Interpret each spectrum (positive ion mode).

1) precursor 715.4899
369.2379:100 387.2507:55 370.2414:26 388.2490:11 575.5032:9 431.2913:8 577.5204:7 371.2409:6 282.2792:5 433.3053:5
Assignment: Best ion formula, uncertain: C44H68NaO6+. RT 7.8 min.

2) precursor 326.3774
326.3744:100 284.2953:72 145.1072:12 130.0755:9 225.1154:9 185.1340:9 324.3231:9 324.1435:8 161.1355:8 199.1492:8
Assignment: Best ion formula, uncertain: C22H48N+. A better scan would help confirm this. RT 8.5 min.

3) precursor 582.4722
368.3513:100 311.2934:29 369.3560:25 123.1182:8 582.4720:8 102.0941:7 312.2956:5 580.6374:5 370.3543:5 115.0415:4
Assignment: The ion is C34H64NO6+. A better scan would help confirm this. Estimated probability 0.91. RT 7.8 min.
Peak assignments: 582.4720 C34H64NO6+ (precursor); 368.3513 C23H46NO2+; 123.1182 C9H15+

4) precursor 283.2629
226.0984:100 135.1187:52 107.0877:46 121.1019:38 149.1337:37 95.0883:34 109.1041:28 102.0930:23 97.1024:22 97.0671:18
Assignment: Best ion formula, uncertain: C18H35O2+. Some main peaks are unassigned, so the spectrum may be mixed. RT 7.8 min.

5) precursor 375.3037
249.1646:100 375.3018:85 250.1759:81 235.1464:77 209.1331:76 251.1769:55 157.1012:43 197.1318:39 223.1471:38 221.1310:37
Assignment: By mass alone: 157.1012 C12H13+. RT 8.0 min.

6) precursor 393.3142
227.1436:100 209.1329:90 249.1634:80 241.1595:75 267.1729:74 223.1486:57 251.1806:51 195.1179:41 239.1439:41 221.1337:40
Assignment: Best ion formula, uncertain: C28H41O+. Estimated probability 0.80. RT 7.6 min.
Peak assignments: 251.1806 C19H23+; 249.1634 C19H21+; 241.1595 C17H21O+; 239.1439 C17H19O+; 227.1436 C16H19O+; 223.1486 C17H19+; 221.1337 C17H17+; 209.1329 C16H17+; 195.1179 C15H15+

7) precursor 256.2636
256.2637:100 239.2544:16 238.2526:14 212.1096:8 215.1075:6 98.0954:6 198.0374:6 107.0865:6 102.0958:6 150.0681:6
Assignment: Best ion formula, uncertain: C16H34NO+. RT 8.0 min.

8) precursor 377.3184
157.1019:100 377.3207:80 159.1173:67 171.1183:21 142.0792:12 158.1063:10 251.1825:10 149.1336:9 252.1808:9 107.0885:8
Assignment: Best ion formula, uncertain: C28H41+. Estimated probability 0.75. RT 8.1 min.
Peak assignments: 377.3207 C28H41+ (precursor); 171.1183 C13H15+; 159.1173 C12H15+; 157.1019 C12H13+; 149.1336 C11H17+; 142.0792 C11H10+•

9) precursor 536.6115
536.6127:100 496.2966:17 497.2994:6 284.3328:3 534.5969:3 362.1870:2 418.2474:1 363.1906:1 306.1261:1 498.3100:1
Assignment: Best ion formula, uncertain: C37H78N+. RT 7.8 min.

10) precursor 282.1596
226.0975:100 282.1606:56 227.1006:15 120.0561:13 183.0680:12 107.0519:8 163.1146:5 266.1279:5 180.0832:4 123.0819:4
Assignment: [M+H]+ of C17H19N3O; best candidate, uncertain: 2-(benzotriazol-2-yl)-6-tert-butyl-4-methylphenol, Cc1cc(-n2nc3ccccc3n2)c(O)c(C(C)(C)C)c1. Likely class: Azoles. Estimated probability 0.54. RT 7.8 min.
Peak assignments: 282.1606 C17H20N3O+ (precursor); 266.1279 C16H16N3O+; 226.0975 C13H12N3O+; 183.0680 C12H9NO+•; 120.0561 C6H6N3+
Candidates for C17H19N3O [M+H]+, with the chance of each: 54% 2-(benzotriazol-2-yl)-6-tert-butyl-4-methylphenol, Cc1cc(-n2nc3ccccc3n2)c(O)c(C(C)(C)C)c1; 5% 2-(benzotriazol-2-yl)-6-tert-butyl-3-methylphenol, Cc1ccc(C(C)(C)C)c(O)c1-n1nc2ccccc2n1; 3% 2-(benzotriazol-2-yl)-4-tert-butyl-6-methylphenol, Cc1cc(C(C)(C)C)cc(-n2nc3ccccc3n2)c1O; 3% 2-(benzotriazol-2-yl)-5-tert-butyl-4-methylphenol, Cc1cc(-n2nc3ccccc3n2)c(O)cc1C(C)(C)C; 35% not listed

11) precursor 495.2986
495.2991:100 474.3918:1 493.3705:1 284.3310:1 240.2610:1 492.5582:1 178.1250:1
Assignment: The ion is C29H45NaO3P+. Another ion of the same compound would help confirm this. RT 8.4 min.

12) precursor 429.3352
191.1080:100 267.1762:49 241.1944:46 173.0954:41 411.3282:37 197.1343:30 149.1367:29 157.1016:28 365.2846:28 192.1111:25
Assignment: Likely formula C28H44O3 ([M+H]+, ion C28H45O3+). RT 7.4 min.

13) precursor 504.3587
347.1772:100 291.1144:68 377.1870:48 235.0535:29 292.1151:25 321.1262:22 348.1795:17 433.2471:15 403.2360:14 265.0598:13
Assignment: [M+NH4]+ of C30H47O3P; best candidate, uncertain: bis(2,4-ditert-butylphenyl) ethyl phosphite, CCOP(Oc1ccc(C(C)(C)C)cc1C(C)(C)C)Oc1ccc(C(C)(C)C)cc1C(C)(C)C. Estimated probability 0.62. RT 8.5 min.
Peak assignments: 347.1772 C20H28O3P+; 291.1144 C16H20O3P+
Candidates for C30H47O3P [M+NH4]+, with the chance of each: 62% bis(2,4-ditert-butylphenyl) ethyl phosphite, CCOP(Oc1ccc(C(C)(C)C)cc1C(C)(C)C)Oc1ccc(C(C)(C)C)cc1C(C)(C)C; 38% not listed

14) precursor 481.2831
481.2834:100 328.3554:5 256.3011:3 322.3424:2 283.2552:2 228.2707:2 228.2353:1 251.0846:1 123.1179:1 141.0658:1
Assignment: By mass alone: 141.0658 C6H9N2O2+, 123.1179 C9H15+. RT 8.5 min.

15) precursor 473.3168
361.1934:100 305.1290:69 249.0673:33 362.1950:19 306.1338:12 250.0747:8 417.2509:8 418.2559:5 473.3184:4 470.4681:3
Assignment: Likely formula C29H45O3P ([M+H]+, ion C29H46O3P+). Likely class: Benzene and substituted derivatives. A better scan would help confirm this. Estimated probability 0.84. RT 8.4 min.
Peak assignments: 473.3184 C29H46O3P+ (precursor); 361.1934 C21H30O3P+; 249.0673 C13H14O3P+
Candidates for C29H45O3P [M+H]+, with the chance of each: 24% bis(2,4-ditert-butylphenyl) methyl phosphite, COP(Oc1ccc(C(C)(C)C)cc1C(C)(C)C)Oc1ccc(C(C)(C)C)cc1C(C)(C)C; 7% CC(C)(C)c1ccc(OP(C)(=O)Oc2ccc(C(C)(C)C)cc2C(C)(C)C)c(C(C)(C)C)c1; 3% Cc1cc(C(C)(C)C)c(OP(O)Oc2ccc(C(C)(C)C)cc2C(C)(C)C)c(C(C)(C)C)c1; 66% not listed

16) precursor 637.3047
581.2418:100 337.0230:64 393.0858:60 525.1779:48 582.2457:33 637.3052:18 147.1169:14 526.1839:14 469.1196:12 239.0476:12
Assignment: Best ion formula, uncertain: C33H51O8P2+. Estimated probability 0.58. RT 7.5 min.
Peak assignments: 637.3052 C33H51O8P2+ (precursor); 581.2418 C29H43O8P2+; 469.1196 C21H27O8P2+; 393.0858 C15H23O8P2+; 239.0476 C11H12O4P+; 147.1169 C11H15+
Candidates for C33H50O8P2 [M+H]+, with the chance of each: 47% CC(C)(C)c1ccc(OP2(=O)OCC3(CO2)COP(=O)(Oc2ccc(C(C)(C)C)cc2C(C)(C)C)OC3)c(C(C)(C)C)c1; 53% not listed

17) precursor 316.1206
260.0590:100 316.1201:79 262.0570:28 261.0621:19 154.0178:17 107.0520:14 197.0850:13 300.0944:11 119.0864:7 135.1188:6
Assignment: [M+H]+ of C17H18ClN3O, probably Bumetrizole, Cc1cc(-n2nc3ccc(Cl)cc3n2)c(O)c(C(C)(C)C)c1. Likely class: Azoles. Estimated probability 0.89. RT 8.2 min.
Peak assignments: 316.1201 C17H19ClN3O+ (precursor); 260.0590 C13H11ClN3O+ (*c1cc(C)cc(-n2nc3ccc(Cl)cc3n2)c1O); 197.0850 C10H14ClN2+; 154.0178 C6H5ClN3+ (*n1nc2ccc(Cl)cc2n1); 119.0864 C9H11+
Candidates for C17H18ClN3O [M+H]+, with the chance of each: 89% Bumetrizole, Cc1cc(-n2nc3ccc(Cl)cc3n2)c(O)c(C(C)(C)C)c1; 11% not listed

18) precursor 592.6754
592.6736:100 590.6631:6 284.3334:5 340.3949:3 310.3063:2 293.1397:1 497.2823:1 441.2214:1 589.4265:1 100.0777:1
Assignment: Best ion formula, uncertain: C41H86N+. RT 8.2 min.

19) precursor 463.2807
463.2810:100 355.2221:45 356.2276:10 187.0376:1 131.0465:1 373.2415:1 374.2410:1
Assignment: Best ion formula, uncertain: C28H40NaO4+. A better scan would help confirm this. RT 7.7 min.

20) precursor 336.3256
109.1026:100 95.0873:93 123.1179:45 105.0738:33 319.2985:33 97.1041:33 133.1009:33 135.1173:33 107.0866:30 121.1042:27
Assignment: A weak lead: FA 22:2 amide, C22H41NO, [M+H]+. Estimated probability 0.73. RT 8.0 min.
Peak assignments: 319.2985 C22H39O+; 135.1173 C10H15+; 133.1009 C10H13+; 123.1179 C9H15+; 109.1026 C8H13+; 107.0866 C8H11+

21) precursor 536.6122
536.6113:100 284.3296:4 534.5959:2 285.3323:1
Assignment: The ion is C37H78N+. A better scan would help confirm this. RT 8.3 min.

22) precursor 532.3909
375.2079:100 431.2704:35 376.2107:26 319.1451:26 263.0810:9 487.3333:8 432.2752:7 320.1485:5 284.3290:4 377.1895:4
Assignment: [M+NH4]+ of C32H51O3P, probably Irgafos 38, CCOP(Oc1c(C)cc(C(C)(C)C)cc1C(C)(C)C)Oc1c(C)cc(C(C)(C)C)cc1C(C)(C)C. A better scan would help confirm this. Estimated probability 0.77. RT 8.6 min.
Peak assignments: 487.3333 C30H48O3P+; 431.2704 C26H40O3P+; 375.2079 C22H32O3P+; 319.1451 C18H24O3P+
Candidates for C32H51O3P [M+NH4]+, with the chance of each: 77% Irgafos 38, CCOP(Oc1c(C)cc(C(C)(C)C)cc1C(C)(C)C)Oc1c(C)cc(C(C)(C)C)cc1C(C)(C)C; 23% not listed

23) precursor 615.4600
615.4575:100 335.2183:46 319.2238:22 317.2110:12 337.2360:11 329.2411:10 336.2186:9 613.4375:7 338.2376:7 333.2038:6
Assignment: Likely formula C36H64O6 ([M+Na]+, ion C36H64NaO6+). Estimated probability 0.84. RT 8.2 min.
Peak assignments: 615.4575 C36H64NaO6+ (precursor); 337.2360 C18H34NaO4+; 335.2183 C18H32NaO4+; 333.2038 C18H30NaO4+; 319.2238 C18H32NaO3+

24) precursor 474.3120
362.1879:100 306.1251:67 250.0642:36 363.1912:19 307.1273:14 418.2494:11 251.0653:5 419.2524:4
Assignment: Best ion formula, uncertain: C28H45NO3P+. Likely class: Benzene and substituted derivatives. Estimated probability 0.72. RT 7.8 min.
Peak assignments: 418.2494 C24H37NO3P+; 362.1879 C20H29NO3P+; 306.1251 C16H21NO3P+; 250.0642 C12H13NO3P+
Candidates for C28H44NO3P [M+H]+, with the chance of each: 18% CC(C)(C)c1ccc(OP(N)(=O)Oc2ccc(C(C)(C)C)cc2C(C)(C)C)c(C(C)(C)C)c1 (in silico); 82% not listed

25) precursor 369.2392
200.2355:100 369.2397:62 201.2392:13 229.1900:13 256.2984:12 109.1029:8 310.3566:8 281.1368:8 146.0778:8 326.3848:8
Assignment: The ion is C22H34NaO3+. Another ion of the same compound would help confirm this. RT 7.8 min.

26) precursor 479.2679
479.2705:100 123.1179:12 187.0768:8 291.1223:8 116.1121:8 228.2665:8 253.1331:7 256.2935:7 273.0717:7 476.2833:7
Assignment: Best ion formula, uncertain: C28H41NaO3P+. Another ion of the same compound would help confirm this. RT 8.0 min.

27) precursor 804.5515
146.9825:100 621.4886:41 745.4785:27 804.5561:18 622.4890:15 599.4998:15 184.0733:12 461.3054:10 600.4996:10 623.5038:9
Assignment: Best ion formula, uncertain: C44H80NNaO8P+. Likely class: Glycerophospholipids. Estimated probability 0.77. RT 8.2 min.
Peak assignments: 804.5561 C44H80NNaO8P+ (precursor); 745.4785 C41H71NaO8P+; 461.3054 C24H46O6P+; 146.9825 C2H5NaO4P+

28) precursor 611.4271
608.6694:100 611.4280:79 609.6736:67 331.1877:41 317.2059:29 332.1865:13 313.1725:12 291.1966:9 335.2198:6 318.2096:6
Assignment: Best ion formula, uncertain: C36H60NaO6+. A better scan would help confirm this. Some main peaks are unassigned, so the spectrum may be mixed. RT 8.6 min.

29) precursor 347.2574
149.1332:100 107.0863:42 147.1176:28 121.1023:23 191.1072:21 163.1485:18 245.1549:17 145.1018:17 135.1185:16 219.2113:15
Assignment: Likely formula C22H34O3 ([M+H]+, ion C22H35O3+). Estimated probability 0.75. RT 7.8 min.
Peak assignments: 245.1549 C16H21O2+; 219.2113 C16H27+; 191.1072 C12H15O2+; 163.1485 C12H19+; 149.1332 C11H17+; 147.1176 C11H15+; 145.1018 C11H13+; 121.1023 C9H13+; 107.0863 C8H11+
Candidates for C22H34O3 [M+H]+, with the chance of each: 35% Volemolide, COC12CCC3(C)C(CCC3C(C)C=CC(C)C(C)C)C1=CC(=O)O2; 5% COC(=O)C1=CC(=O)CCC2(C)C1CCC2C(C)C=CC(C)C(C)C; 3% Demethylincisterol A4, CCC(C=CC(C)C1CCC2C3=CC(=O)OC3(O)CCC21C)C(C)C; 57% not listed

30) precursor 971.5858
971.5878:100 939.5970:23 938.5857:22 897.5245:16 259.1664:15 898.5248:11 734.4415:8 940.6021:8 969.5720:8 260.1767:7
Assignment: Not annotated. RT 8.4 min.

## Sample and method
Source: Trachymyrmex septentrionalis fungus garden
Mass spectrometer: maXis
Method: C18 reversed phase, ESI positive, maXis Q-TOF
Extract: dichloromethane:methanol 2:1
Material: fungus garden
Dataset: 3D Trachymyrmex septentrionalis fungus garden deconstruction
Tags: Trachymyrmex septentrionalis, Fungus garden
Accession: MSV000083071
